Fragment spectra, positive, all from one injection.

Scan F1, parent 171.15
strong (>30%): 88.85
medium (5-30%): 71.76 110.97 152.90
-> Tentative composition C9H19N2O+. This spectrum alone may not be enough to confirm it. Eluted at 263 s. Collision energy 35.

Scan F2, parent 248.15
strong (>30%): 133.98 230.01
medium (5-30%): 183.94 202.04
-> Tentative composition C11H22NO5+. This spectrum alone may not be enough to confirm it. Eluted at 274 s. Collision energy 35.

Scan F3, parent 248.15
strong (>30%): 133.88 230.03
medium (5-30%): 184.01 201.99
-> Tentative composition C11H22NO5+. This spectrum alone may not be enough to confirm it. Eluted at 275 s. Collision energy 35.

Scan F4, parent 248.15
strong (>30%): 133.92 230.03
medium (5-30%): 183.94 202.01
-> Tentative composition C11H22NO5+. This spectrum alone may not be enough to confirm it. Eluted at 277 s. Collision energy 35.

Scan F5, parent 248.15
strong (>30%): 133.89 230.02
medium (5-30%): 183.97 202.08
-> Tentative composition C11H22NO5+. This spectrum alone may not be enough to confirm it. Eluted at 278 s. Collision energy 35.

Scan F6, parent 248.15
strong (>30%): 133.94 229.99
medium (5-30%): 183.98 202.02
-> Tentative composition C11H22NO5+. This spectrum alone may not be enough to confirm it. Eluted at 280 s. Collision energy 35.

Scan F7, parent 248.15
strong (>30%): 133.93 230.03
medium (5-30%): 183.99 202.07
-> Tentative composition C11H22NO5+. This spectrum alone may not be enough to confirm it. Eluted at 282 s. Collision energy 35.

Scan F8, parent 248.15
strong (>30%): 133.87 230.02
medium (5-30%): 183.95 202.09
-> Tentative composition C11H22NO5+. This spectrum alone may not be enough to confirm it. Eluted at 284 s. Collision energy 35.

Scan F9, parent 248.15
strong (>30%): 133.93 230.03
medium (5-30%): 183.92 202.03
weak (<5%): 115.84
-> Tentative composition C11H22NO5+. This spectrum alone may not be enough to confirm it. Eluted at 287 s. Collision energy 35.

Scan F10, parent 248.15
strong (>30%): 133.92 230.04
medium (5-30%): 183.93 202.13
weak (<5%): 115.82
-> Tentative composition C11H22NO5+. This spectrum alone may not be enough to confirm it. Eluted at 289 s. Collision energy 35.

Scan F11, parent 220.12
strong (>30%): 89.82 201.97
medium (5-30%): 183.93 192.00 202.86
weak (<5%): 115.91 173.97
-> Tentative composition C9H18NO5+. This spectrum alone may not be enough to confirm it. Eluted at 290 s. Collision energy 35.

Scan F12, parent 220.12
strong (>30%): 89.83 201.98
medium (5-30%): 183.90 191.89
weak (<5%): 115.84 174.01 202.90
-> Tentative composition C9H18NO5+. This spectrum alone may not be enough to confirm it. Eluted at 291 s. Collision energy 35.

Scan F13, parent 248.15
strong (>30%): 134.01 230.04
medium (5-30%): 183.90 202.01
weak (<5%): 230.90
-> Tentative composition C11H22NO5+. This spectrum alone may not be enough to confirm it. Eluted at 291 s. Collision energy 35.

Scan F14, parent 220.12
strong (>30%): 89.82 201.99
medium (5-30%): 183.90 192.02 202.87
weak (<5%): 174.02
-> Tentative composition C9H18NO5+. This spectrum alone may not be enough to confirm it. Eluted at 293 s. Collision energy 35.

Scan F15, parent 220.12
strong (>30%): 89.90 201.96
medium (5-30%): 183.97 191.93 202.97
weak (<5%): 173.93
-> Tentative composition C9H18NO5+. This spectrum alone may not be enough to confirm it. Eluted at 295 s. Collision energy 35.

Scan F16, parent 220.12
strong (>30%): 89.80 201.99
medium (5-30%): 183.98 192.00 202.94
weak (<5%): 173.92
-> Tentative composition C9H18NO5+. This spectrum alone may not be enough to confirm it. Eluted at 298 s. Collision energy 35.

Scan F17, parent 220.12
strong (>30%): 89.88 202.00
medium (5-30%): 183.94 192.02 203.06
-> Tentative composition C9H18NO5+. This spectrum alone may not be enough to confirm it. Eluted at 300 s. Collision energy 35.

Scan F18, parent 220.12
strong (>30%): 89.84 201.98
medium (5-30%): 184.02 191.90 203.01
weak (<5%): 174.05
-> Tentative composition C9H18NO5+. This spectrum alone may not be enough to confirm it. Eluted at 302 s. Collision energy 35.

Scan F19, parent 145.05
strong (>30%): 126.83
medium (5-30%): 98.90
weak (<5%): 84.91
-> Tentative composition C6H9O4+. This spectrum alone may not be enough to confirm it. Eluted at 303 s. Collision energy 35.

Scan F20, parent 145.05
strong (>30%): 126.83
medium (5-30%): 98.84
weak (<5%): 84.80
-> Tentative composition C6H9O4+. This spectrum alone may not be enough to confirm it. Eluted at 308 s. Collision energy 35.

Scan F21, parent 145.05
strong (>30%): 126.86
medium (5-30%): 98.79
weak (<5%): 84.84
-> Tentative composition C6H9O4+. This spectrum alone may not be enough to confirm it. Eluted at 313 s. Collision energy 35.

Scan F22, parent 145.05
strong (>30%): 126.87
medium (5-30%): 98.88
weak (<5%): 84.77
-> Tentative composition C6H9O4+. This spectrum alone may not be enough to confirm it. Eluted at 319 s. Collision energy 35.

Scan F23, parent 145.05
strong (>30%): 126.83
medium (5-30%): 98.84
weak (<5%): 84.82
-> Tentative composition C6H9O4+. This spectrum alone may not be enough to confirm it. Eluted at 324 s. Collision energy 35.

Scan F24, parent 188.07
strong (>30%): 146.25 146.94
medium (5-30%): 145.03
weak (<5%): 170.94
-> Tentative composition C11H10NO2+. This spectrum alone may not be enough to confirm it. Eluted at 345 s. Collision energy 35.

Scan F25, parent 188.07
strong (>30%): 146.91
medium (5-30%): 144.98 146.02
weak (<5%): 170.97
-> Tentative composition C11H10NO2+. This spectrum alone may not be enough to confirm it. Eluted at 346 s. Collision energy 35.

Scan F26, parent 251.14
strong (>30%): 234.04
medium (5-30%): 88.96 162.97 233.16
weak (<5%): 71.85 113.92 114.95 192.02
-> Tentative composition C13H19N2O3+. This spectrum alone may not be enough to confirm it. Eluted at 360 s. Collision energy 35.

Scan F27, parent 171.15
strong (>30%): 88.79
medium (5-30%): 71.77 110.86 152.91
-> Tentative composition C9H19N2O+. This spectrum alone may not be enough to confirm it. Eluted at 370 s. Collision energy 35.

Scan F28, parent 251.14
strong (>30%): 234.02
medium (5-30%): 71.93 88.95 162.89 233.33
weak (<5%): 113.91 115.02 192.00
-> Tentative composition C13H19N2O3+. This spectrum alone may not be enough to confirm it. Eluted at 382 s. Collision energy 35.

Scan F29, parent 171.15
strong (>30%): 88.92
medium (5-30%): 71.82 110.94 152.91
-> Tentative composition C9H19N2O+. This spectrum alone may not be enough to confirm it. Eluted at 383 s. Collision energy 35.

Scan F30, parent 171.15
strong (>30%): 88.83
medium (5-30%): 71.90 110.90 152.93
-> Tentative composition C9H19N2O+. This spectrum alone may not be enough to confirm it. Eluted at 385 s. Collision energy 35.

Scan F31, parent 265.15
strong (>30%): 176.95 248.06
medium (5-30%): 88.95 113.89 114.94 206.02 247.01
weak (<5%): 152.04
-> Tentative composition C14H21N2O3+. This spectrum alone may not be enough to confirm it. Eluted at 414 s. Collision energy 35.

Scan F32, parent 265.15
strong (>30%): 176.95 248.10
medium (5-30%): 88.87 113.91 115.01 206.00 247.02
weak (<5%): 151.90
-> Tentative composition C14H21N2O3+. This spectrum alone may not be enough to confirm it. Eluted at 415 s. Collision energy 35.

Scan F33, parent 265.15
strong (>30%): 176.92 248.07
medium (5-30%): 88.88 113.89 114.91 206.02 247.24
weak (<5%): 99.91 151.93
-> Tentative composition C14H21N2O3+. This spectrum alone may not be enough to confirm it. Eluted at 417 s. Collision energy 35.

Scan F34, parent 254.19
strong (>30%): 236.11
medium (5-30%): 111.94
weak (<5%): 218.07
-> Tentative composition C13H24N3O2+. This spectrum alone may not be enough to confirm it. Eluted at 419 s. Collision energy 35.

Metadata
Study organism: Solanum lycopersicum
MS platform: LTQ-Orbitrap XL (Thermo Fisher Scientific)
Sample: isolate: KTP001; organism: Solanum lycopersicum; dev stage: stage 3 fruit; tissue: fruit
Project: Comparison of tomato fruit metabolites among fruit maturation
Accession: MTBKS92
